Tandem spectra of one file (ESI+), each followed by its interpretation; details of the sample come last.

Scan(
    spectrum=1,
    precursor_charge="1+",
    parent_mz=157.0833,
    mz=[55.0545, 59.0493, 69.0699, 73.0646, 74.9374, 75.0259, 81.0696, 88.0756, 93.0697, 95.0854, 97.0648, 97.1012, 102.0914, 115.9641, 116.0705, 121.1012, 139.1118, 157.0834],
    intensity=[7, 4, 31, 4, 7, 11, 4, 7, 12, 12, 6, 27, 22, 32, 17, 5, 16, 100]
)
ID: Ion formula probably C6H14NaO3+. This spectrum alone may not be enough to confirm it. Much of the strong signal is not assigned to this ion. tR 617 s.

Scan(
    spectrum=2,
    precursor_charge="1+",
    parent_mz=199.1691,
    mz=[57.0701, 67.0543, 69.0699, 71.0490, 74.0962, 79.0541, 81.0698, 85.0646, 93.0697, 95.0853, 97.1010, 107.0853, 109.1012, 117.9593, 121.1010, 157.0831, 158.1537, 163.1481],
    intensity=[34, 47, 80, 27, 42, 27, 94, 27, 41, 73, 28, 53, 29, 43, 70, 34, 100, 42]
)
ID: C12H23O2+; most likely C12H22O2 as [M+H]+. No structure assigned. tR 618 s.
Peak formulas, by exact mass: 57.0701: C4H9+; 67.0543: C5H7+; 69.0699: C5H9+; 71.0490: C4H7O+; 79.0541: C6H7+; 81.0698: C6H9+; 85.0646: C5H9O+; 93.0697: C7H9+; 95.0853: C7H11+; 97.1010: C7H13+; 107.0853: C8H11+; 109.1012: C8H13+; 121.1010: C9H13+; 163.1481: C12H19+

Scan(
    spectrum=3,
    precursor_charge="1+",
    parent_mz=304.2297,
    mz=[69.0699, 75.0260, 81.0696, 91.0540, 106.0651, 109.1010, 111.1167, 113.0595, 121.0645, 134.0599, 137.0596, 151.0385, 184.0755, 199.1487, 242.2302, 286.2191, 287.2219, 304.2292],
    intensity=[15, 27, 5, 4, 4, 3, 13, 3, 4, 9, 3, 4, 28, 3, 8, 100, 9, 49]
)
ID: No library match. Tentative formulas, best first: C16H34NO2S+ (72% of fragment height). Neutral losses: H2O to 286.2191. Low-mass fragments fit 111.1167 C8H15+, 69.0699 C5H9+. tR 618 s.

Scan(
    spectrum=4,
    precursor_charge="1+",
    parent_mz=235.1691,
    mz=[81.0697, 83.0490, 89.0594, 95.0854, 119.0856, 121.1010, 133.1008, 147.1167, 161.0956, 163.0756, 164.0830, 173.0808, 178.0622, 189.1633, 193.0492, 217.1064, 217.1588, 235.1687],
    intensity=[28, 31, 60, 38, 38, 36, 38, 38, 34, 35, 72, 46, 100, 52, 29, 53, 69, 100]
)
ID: C15H23O2+; most likely C15H22O2 as [M+H]+. No structure assigned. tR 619 s.
Peak formulas, by exact mass: 81.0697: C6H9+; 83.0490: C5H7O+; 95.0854: C7H11+; 119.0856: C9H11+; 121.1010: C9H13+; 133.1008: C10H13+; 147.1167: C11H15+; 161.0956: C11H13O+; 163.0756: C10H11O2+; 164.0830: C10H12O2+•; 189.1633: C14H21+; 217.1588: C15H21O+; 235.1687: C15H23O2+ precursor

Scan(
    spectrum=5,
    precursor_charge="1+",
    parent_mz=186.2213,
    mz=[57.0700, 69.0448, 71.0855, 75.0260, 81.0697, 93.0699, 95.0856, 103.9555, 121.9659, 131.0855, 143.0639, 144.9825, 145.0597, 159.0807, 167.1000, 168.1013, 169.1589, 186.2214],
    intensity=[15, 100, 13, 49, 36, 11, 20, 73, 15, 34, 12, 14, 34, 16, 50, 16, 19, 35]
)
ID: Ion formula probably C12H28N+. A better scan would help confirm this. Much of the strong signal is not assigned to this ion. tR 620 s.

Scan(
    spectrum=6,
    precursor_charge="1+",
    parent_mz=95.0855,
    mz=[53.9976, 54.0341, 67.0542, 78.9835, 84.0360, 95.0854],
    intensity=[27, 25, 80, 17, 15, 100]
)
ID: Ion formula C7H11+; adduct and structure open. May be an in-source fragment. tR 621 s.

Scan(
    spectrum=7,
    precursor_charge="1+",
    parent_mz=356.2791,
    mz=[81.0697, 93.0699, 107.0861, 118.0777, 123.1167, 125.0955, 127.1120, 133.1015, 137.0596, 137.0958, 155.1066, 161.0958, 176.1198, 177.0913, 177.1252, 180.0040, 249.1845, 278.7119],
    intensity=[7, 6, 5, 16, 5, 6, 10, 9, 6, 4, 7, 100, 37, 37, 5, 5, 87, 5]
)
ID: [M+NH4]+ of C20H34O4; best candidate, uncertain: 1,4-bis(2-tert-butylperoxypropan-2-yl)benzene, CC(C)(C)OOC(C)(C)c1ccc(C(C)(C)OOC(C)(C)C)cc1. tR 623 s.
Possible structures for C20H34O4 [M+NH4]+ (probability): 1,4-bis(2-tert-butylperoxypropan-2-yl)benzene, CC(C)(C)OOC(C)(C)c1ccc(C(C)(C)OOC(C)(C)C)cc1, p=0.55; other, p=0.45
Peak formulas, by exact mass: 81.0697: C6H9+; 93.0699: C7H9+; 107.0861: C8H11+; 118.0777: C9H10+•; 123.1167: C9H15+; 125.0955: C8H13O+; 127.1120: C8H15O+; 133.1015: C10H13+; 137.0596: C8H9O2+; 137.0958: C9H13O+; 155.1066: C9H15O2+; 161.0958: C11H13O+; 176.1198: C12H16O+•; 177.0913: C11H13O2+

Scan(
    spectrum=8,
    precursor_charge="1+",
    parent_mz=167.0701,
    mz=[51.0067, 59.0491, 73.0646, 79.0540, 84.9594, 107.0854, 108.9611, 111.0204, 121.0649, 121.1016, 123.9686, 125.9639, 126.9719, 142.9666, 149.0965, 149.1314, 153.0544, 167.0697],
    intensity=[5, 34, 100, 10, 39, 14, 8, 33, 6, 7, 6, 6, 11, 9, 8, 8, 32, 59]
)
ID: C9H11O3+; most likely C9H10O3 as [M+H]+. No structure assigned. tR 625 s.

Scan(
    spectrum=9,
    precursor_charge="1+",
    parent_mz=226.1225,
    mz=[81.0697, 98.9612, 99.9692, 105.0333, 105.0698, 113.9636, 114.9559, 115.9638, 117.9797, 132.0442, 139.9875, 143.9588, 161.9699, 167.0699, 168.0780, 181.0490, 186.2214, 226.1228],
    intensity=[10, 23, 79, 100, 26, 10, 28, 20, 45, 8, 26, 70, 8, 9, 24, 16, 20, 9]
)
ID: Ion formula probably C15H16NO+. Much of the strong signal is not assigned to this ion. tR 627 s.

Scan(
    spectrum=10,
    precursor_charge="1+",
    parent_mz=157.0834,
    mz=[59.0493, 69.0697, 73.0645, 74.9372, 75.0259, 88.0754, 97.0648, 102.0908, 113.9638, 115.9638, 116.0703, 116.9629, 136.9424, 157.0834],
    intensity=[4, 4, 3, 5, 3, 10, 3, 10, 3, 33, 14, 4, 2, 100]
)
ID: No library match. No confident formula. Low-mass fragments fit 116.0703 C5H10NO2+, 88.0754 C4H10NO+, 73.0645 C4H9O+, 59.0493 C3H7O+. tR 627 s.

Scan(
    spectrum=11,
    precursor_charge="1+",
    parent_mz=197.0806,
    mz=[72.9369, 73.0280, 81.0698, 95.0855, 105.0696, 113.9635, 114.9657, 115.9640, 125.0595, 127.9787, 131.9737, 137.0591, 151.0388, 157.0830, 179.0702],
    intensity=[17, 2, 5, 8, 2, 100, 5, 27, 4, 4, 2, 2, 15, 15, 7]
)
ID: C10H13O4+; most likely C10H12O4 as [M+H]+. No structure assigned. Much of the strong signal is not assigned to this ion. tR 628 s.

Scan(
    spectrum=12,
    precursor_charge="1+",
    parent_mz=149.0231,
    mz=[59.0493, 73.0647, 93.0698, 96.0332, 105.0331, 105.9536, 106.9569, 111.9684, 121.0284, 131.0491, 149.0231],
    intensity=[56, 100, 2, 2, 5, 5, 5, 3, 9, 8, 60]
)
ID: Ion formula C8H5O3+; adduct and structure open. May be an in-source fragment. Much of the strong signal is not assigned to this ion. tR 629 s.

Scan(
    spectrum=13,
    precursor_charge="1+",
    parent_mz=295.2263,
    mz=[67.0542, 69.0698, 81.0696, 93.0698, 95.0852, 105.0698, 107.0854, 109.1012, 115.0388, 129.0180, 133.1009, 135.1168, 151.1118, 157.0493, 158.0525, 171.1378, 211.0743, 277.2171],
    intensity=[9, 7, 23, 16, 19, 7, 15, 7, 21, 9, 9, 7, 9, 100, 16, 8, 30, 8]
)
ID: Ion formula probably C18H31O3+. Much of the strong signal is not assigned to this ion. tR 629 s.

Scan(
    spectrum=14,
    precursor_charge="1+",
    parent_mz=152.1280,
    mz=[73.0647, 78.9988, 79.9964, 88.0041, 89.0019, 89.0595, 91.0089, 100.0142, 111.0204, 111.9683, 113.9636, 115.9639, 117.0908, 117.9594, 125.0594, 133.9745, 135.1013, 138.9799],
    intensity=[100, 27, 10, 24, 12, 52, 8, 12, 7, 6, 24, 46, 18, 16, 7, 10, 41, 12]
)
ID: [M+NH4]+ of C6H14O3; best candidate, uncertain: 2-(2-Ethoxyethoxy)ethanol, CCOCCOCCO. Class: Organooxygen compounds. tR 632 s.
Possible structures for C6H14O3 [M+NH4]+ (probability): 2-(2-Ethoxyethoxy)ethanol, CCOCCOCCO, p=0.58; other, p=0.42
Peak formulas, by exact mass: 73.0647: C4H9O+; 89.0595: C4H9O2+; 117.0908: C6H13O2+; 135.1013: C6H15O3+

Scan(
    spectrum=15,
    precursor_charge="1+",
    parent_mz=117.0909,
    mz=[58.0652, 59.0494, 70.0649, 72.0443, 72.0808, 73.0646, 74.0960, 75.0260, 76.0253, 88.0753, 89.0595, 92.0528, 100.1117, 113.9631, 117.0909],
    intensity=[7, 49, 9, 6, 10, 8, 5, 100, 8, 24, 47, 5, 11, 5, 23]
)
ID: Ion formula C6H13O2+; adduct and structure open. This ion alone may not settle the call. tR 632 s.

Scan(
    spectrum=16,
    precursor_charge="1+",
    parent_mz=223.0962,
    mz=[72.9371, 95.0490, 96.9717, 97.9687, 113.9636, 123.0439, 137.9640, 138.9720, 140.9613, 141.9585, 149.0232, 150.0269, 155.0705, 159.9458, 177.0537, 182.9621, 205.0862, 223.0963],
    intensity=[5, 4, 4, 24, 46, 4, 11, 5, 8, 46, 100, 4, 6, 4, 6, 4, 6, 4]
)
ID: [M+H]+ of C12H14O4; best candidate, uncertain: Diethyl phthalate, CCOC(=O)c1ccccc1C(=O)OCC. Much of the strong signal is not assigned to this ion. tR 632 s.

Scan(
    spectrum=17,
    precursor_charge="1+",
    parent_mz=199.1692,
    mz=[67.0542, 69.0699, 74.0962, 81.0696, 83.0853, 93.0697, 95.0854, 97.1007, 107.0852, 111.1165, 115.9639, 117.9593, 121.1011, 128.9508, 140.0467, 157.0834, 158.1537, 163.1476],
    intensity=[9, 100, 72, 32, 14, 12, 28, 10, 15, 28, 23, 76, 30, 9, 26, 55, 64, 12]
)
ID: C12H23O2+; most likely C12H22O2 as [M+H]+. No structure assigned. Much of the strong signal is not assigned to this ion. tR 633 s.

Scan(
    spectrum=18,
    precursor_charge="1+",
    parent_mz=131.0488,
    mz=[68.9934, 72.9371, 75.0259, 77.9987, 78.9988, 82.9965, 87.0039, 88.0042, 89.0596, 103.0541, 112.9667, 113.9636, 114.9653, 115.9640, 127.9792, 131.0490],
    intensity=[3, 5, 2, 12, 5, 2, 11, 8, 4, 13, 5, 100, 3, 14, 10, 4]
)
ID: Ion formula probably C9H7O+. May be an in-source fragment. Much of the strong signal is not assigned to this ion. tR 634 s.

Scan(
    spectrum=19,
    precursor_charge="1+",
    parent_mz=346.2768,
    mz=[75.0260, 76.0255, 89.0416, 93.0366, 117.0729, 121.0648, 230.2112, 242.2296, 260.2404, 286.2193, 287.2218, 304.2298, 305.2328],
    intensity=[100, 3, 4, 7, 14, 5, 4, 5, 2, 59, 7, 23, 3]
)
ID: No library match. Tentative formulas, best first: C19H40NO2S+ (82% of fragment height). If right, neutral C19H39NO2S, [M+H]+. If C19H40NO2S+: main product ions: 304.2298 C16H34NO2S+, 286.2193 C16H32NOS+, 121.0648 C8H9O+, 117.0729 C6H13S+, 93.0366 C3H9OS+, 75.0260 C3H7S+. Neutral losses: C3H6 to 304.2298. tR 636 s.

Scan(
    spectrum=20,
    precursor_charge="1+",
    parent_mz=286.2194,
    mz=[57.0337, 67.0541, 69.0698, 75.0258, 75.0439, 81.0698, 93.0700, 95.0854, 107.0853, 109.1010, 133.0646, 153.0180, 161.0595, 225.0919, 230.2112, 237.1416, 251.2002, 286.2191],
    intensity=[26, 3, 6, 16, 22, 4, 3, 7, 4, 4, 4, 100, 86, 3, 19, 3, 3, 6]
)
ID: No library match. No confident formula. Low-mass fragments fit 95.0854 C7H11+, 75.0439 C3H7O2+, 69.0698 C5H9+, 57.0337 C3H5O+. tR 637 s.

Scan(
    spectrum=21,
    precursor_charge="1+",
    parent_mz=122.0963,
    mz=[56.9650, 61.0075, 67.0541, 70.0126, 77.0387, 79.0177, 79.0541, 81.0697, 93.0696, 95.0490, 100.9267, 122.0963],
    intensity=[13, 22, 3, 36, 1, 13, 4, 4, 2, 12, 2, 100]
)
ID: Ion formula probably C8H12N+. This ion alone may not settle the call. tR 638 s.

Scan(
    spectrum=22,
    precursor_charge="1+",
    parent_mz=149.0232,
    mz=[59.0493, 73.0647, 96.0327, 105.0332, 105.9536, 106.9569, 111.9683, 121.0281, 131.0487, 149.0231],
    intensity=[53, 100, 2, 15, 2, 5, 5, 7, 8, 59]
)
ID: Ion formula C8H5O3+; adduct and structure open. May be an in-source fragment. Much of the strong signal is not assigned to this ion. tR 639 s.

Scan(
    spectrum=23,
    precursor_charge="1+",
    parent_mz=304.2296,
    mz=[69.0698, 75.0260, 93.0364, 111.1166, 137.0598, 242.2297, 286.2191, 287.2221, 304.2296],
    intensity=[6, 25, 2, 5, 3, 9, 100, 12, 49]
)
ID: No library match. Tentative formulas, best first: C16H34NO2S+ (85% of fragment height). Neutral losses: H2O to 286.2191. Low-mass fragments fit 69.0698 C5H9+. tR 640 s.

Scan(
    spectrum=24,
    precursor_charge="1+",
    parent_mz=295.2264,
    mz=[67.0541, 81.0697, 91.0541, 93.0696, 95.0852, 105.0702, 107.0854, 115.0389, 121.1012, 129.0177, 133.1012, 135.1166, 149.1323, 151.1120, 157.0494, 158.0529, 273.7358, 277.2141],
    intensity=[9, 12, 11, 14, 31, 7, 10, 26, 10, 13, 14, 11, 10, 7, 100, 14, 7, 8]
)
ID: Ion formula C18H31O3+; adduct and structure open. tR 640 s.
Peak formulas, by exact mass: 67.0541: C5H7+; 81.0697: C6H9+; 91.0541: C7H7+; 93.0696: C7H9+; 95.0852: C7H11+; 105.0702: C8H9+; 107.0854: C8H11+; 115.0389: C5H7O3+; 121.1012: C9H13+; 133.1012: C10H13+; 135.1166: C10H15+; 149.1323: C11H17+; 151.1120: C10H15O+

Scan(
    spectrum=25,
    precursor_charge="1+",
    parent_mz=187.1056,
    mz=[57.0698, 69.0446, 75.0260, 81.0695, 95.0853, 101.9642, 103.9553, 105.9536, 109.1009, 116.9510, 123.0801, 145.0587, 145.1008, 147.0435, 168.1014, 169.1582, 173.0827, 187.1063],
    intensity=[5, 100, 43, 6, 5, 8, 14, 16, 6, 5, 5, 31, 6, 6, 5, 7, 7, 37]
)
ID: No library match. No confident formula. Neutral losses: C3H6 to 145.0587. Low-mass fragments fit 81.0695 C6H9+, 69.0446 C3H5N2+. tR 640 s.

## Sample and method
The study covers: Bacteria, Fungi
MS platform: Q Exactive Plus
Preparation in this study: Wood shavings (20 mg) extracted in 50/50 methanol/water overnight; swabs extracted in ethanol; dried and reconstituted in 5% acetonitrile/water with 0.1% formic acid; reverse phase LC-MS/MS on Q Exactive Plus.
Sample metadata: method: reverse phase LC-MS/MS, Q Exactive Plus; extract: 50% methanol soak; material: wood shavings extract
Project: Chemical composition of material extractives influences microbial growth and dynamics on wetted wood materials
